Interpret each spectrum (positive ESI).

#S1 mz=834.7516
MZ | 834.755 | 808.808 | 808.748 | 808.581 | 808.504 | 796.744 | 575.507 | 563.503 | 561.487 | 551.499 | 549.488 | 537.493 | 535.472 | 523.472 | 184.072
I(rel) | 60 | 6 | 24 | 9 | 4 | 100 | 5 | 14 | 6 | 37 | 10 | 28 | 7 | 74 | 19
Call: Best ion formula, uncertain: C52H100NO6+. Class: Glycerolipids. Estimated probability 0.87. Elutes at 10.2 min.
Peak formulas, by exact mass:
834.755 C52H100NO6+ precursor
796.744 C49H98NO6+ loss of C3H2
575.507 C37H67O4+
563.503 C36H67O4+
561.487 C36H65O4+
549.488 C35H65O4+
535.472 C34H63O4+
523.472 C33H63O4+

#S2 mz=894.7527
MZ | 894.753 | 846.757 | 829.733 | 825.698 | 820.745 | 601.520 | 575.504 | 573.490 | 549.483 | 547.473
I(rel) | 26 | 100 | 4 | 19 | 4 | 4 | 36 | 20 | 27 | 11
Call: Composition C57H100NO6+; not identified further. Class: Glycerolipids. Estimated probability 1.00. Elutes at 10.1 min.
Peak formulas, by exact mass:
894.753 C57H100NO6+ precursor
829.733 C53H97O6+ loss of C4H3N
825.698 C53H93O6+ loss of C4H7N
601.520 C39H69O4+
575.504 C37H67O4+
549.483 C35H65O4+
547.473 C35H63O4+

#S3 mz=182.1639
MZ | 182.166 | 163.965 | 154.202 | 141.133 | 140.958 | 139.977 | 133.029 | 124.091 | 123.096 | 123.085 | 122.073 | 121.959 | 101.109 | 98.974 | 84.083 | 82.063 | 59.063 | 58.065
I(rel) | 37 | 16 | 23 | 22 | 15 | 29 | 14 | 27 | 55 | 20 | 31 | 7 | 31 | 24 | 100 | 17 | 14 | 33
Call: Best ion formula, uncertain: C10H20N3+. This spectrum alone may not be enough to confirm it. Some main peaks are unassigned, so the spectrum may be mixed. Elutes at 10.2 min.

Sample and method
Sample origin: Mus musculus
Time: 1 year old
Sex: male
Material: retinal tissue
Method: QTOF positive mode
Genotype: ABCA1/ABCG1 double knockout, RPE specific (Tyrosinase Cre)
Title: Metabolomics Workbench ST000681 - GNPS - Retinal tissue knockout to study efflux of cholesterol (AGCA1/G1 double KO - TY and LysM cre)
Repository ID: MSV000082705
